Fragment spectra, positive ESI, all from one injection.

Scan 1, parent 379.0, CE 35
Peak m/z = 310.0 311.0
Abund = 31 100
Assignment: Reads as inorganic or metal-containing ion. A better scan would help confirm this. Retention time: 16.6 min.

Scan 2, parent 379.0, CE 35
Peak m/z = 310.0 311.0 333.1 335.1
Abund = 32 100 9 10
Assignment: Reads as inorganic or metal-containing ion. A better scan would help confirm this. Retention time: 16.5 min.

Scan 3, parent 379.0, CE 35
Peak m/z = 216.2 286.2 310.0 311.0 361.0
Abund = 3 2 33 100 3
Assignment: Reads as inorganic or metal-containing ion. A better scan would help confirm this. Retention time: 16.6 min.

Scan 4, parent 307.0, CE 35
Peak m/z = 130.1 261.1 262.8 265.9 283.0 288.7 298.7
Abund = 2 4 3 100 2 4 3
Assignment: Reads as inorganic or metal-containing ion. Retention time: 16.5 min.

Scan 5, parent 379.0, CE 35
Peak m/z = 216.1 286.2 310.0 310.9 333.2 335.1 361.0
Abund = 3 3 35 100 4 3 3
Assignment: Reads as inorganic or metal-containing ion. Retention time: 16.5 min.

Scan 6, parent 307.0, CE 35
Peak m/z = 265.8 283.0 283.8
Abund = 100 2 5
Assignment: Reads as inorganic or metal-containing ion. Retention time: 16.5 min.

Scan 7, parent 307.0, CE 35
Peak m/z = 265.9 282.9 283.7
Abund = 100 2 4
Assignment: Reads as inorganic or metal-containing ion. Retention time: 16.4 min.

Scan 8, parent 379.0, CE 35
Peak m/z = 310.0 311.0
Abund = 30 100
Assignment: Reads as inorganic or metal-containing ion. A better scan would help confirm this. Retention time: 16.6 min.

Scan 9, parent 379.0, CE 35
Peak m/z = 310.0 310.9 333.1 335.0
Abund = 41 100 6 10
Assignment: Reads as inorganic or metal-containing ion. Retention time: 16.4 min.

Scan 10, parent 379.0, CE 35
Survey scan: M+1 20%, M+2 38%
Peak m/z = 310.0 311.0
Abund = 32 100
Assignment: Reads as inorganic or metal-containing ion. A better scan would help confirm this. Retention time: 16.7 min.

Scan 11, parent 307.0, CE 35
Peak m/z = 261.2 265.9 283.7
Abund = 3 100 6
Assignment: Reads as inorganic or metal-containing ion. Retention time: 16.6 min.

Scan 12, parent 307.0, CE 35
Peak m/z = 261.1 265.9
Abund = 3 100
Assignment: Reads as inorganic or metal-containing ion. Retention time: 16.6 min.

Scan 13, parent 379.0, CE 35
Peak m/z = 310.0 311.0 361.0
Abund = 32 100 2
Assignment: Reads as inorganic or metal-containing ion. Retention time: 16.6 min.

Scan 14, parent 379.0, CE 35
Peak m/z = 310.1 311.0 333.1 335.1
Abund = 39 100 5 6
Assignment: Reads as inorganic or metal-containing ion. A better scan would help confirm this. Retention time: 16.4 min.

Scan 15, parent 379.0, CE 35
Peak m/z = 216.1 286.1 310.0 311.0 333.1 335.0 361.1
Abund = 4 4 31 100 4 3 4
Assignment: Reads as inorganic or metal-containing ion. A better scan would help confirm this. Retention time: 16.5 min.

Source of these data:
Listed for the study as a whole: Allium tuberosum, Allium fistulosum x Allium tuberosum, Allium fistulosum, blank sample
Mass spectrometer: LTQ-FT (Thermo Fisher Scientific)
This injection: cultivar: Nissatonegi; organism: Allium fistulosum; tissue: leaf
Title: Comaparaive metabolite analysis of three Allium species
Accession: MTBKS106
